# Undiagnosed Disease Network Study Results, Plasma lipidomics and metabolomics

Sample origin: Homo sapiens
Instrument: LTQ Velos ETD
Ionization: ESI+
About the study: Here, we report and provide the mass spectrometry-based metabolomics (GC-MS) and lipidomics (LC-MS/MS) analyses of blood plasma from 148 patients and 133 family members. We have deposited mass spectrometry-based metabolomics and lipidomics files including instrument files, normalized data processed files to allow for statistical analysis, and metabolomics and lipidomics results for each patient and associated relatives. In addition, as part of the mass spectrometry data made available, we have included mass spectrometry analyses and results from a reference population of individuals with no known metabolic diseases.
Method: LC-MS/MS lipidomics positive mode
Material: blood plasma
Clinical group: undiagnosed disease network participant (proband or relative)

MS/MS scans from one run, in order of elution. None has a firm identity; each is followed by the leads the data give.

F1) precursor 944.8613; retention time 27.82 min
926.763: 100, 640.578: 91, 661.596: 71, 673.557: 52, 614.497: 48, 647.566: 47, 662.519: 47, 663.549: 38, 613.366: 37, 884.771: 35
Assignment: Ion formula probably C60H114NO6+.

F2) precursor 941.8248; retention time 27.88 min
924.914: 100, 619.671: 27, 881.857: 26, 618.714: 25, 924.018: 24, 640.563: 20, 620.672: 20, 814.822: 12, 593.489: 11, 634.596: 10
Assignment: Ion formula probably C59H109N2O6+. Another ion of the same compound would help confirm this.

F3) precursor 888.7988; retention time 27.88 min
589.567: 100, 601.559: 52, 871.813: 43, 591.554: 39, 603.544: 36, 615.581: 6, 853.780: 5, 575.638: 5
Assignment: Ion formula probably C56H106NO6+.

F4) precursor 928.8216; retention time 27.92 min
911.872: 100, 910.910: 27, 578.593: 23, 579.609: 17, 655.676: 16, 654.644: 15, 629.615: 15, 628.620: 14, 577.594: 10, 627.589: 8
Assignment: Ion formula probably C59H108NO6+. What was isolated is the M+2 isotope of that ion.

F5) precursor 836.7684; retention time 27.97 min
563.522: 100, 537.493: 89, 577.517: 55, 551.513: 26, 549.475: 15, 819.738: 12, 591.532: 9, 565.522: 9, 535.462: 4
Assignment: Ion formula probably C52H102NO6+. A better scan would help confirm this.

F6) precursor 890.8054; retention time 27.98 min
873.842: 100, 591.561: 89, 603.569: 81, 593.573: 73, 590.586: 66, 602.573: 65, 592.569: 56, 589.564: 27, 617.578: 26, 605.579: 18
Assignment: Ion formula probably C56H106NO6+. What was isolated is the M+2 isotope of that ion. (p = 0.77)

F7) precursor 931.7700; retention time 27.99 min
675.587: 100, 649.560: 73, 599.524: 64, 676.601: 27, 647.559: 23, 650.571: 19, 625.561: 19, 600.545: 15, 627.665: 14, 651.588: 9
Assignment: Ion formula probably C59H104NaO6+.
Peaks: 599.524 C36H71O6+ | 651.588 C39H80NaO5+ | 675.587 C41H80NaO5+ | 676.601 C43H80O5+•

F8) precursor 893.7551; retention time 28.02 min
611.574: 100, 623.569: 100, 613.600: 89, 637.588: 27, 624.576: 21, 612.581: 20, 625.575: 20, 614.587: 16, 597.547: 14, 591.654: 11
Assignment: The ion is C56H102NaO6+. A better scan would help confirm this.

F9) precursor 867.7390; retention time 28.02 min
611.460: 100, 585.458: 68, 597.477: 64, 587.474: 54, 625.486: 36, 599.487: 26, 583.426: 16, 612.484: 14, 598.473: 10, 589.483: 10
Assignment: Ion formula probably C54H100NaO6+. A better scan would help confirm this.

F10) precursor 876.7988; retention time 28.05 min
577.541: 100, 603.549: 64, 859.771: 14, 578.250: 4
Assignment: Ion formula probably C55H106NO6+. (p = 0.81).
Peaks: 859.771 C55H103O6+

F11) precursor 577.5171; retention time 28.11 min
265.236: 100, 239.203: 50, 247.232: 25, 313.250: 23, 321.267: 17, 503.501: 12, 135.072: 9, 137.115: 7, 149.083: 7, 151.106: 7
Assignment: Ion formula probably C37H69O4+. A better scan would help confirm this.

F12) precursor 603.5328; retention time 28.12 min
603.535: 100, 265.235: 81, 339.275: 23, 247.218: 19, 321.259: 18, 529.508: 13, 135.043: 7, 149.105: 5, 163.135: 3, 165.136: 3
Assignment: Ion formula probably C39H71O4+. A better scan would help confirm this. Much of the strong signal is not assigned to this ion.

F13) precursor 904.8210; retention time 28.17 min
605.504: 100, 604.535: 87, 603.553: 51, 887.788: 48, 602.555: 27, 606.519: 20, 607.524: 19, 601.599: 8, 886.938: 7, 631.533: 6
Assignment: Ion formula probably C57H108NO6+. What was isolated is the M+2 isotope of that ion.

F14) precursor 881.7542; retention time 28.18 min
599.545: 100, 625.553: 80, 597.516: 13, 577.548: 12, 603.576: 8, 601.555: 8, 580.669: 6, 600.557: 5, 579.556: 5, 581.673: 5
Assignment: The ion is C55H102NaO6+. A better scan would help confirm this.

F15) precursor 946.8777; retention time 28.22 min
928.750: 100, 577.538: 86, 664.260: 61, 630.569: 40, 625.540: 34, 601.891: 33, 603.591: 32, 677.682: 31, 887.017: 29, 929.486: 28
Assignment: Ion formula probably C60H116NO6+.

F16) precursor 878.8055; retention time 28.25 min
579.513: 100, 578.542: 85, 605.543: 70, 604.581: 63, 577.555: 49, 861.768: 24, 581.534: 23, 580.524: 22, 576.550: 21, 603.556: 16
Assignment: The ion is C55H106NO6+. What was isolated is the M+2 isotope of that ion.

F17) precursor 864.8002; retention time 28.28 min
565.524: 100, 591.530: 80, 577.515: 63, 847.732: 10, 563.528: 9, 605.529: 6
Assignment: Ion formula probably C54H106NO6+. A better scan would help confirm this.

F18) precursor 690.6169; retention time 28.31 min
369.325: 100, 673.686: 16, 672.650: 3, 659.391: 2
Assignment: Ion formula probably C47H80NO2+. A better scan would help confirm this. Much of the strong signal is not assigned to this ion.

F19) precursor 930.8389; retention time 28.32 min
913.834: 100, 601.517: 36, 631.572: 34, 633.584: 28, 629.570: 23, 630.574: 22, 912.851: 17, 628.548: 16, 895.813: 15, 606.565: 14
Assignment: The ion is C59H110NO6+. What was isolated is the M+2 isotope of that ion.

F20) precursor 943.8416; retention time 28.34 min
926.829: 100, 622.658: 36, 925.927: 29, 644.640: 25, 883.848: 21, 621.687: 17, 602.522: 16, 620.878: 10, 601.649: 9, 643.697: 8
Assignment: Ion formula probably C59H111N2O6+. Another ion of the same compound would help confirm this.

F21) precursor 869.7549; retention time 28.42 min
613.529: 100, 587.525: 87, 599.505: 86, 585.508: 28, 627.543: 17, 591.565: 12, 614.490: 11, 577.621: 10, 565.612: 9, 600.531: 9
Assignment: The ion is C54H102NaO6+. A better scan would help confirm this.

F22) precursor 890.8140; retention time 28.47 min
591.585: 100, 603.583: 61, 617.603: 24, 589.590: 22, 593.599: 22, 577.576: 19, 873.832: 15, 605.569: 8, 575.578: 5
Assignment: The ion is C56H108NO6+. A better scan would help confirm this.

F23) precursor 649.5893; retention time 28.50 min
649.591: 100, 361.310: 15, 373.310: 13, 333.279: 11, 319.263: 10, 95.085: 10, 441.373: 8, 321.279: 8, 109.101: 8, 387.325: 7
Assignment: A weak lead: CE 18:2, C45H76O2, [M+H]+. (p = 0.51).
Peaks: 95.085 C7H11+ | 109.101 C8H13+ | 319.263 C21H35O2+ | 321.279 C21H37O2+ | 333.279 C22H37O2+ | 361.310 C24H41O2+ | 373.310 C25H41O2+ | 387.325 C26H43O2+ | 441.373 C30H49O2+ | 649.591 C45H77O2+ precursor

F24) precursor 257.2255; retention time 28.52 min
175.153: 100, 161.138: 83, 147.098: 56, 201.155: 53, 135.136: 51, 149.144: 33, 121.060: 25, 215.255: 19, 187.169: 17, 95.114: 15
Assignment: The ion is C19H29+. A better scan would help confirm this. Much of the strong signal is not assigned to this ion.

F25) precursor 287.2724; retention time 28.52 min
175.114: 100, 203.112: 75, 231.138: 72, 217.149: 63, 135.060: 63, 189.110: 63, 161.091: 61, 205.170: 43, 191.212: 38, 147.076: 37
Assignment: The ion is C21H35+. A better scan would help confirm this. Much of the strong signal is not assigned to this ion.

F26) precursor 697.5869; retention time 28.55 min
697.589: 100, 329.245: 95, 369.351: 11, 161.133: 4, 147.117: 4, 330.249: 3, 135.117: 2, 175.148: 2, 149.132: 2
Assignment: Likely formula C47H78O2 ([M+Na]+, ion C47H78NaO2+). Class: Steroids and steroid derivatives. (p = 0.95).
Peaks: 329.245 C20H34NaO2+ | 369.351 C27H45+ | 697.589 C47H78NaO2+ precursor

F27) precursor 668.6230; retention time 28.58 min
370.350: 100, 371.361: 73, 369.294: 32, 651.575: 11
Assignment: Ion formula probably C45H80NO2+. What was isolated is the M+2 isotope of that ion.

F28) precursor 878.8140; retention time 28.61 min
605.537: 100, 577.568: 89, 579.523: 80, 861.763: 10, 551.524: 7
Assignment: Ion formula probably C55H108NO6+. (p = 0.84).
Peaks: 605.537 C38H71NO4+•

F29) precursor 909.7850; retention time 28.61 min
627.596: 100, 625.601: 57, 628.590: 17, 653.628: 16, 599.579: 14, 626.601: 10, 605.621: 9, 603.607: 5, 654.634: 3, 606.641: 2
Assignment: The ion is C57H106NaO6+. A better scan would help confirm this.

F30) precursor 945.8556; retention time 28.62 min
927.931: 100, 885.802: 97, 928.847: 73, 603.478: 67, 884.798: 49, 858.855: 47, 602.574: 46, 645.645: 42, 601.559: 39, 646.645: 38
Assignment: Ion formula probably C59H113N2O6+. Another ion of the same compound would help confirm this.
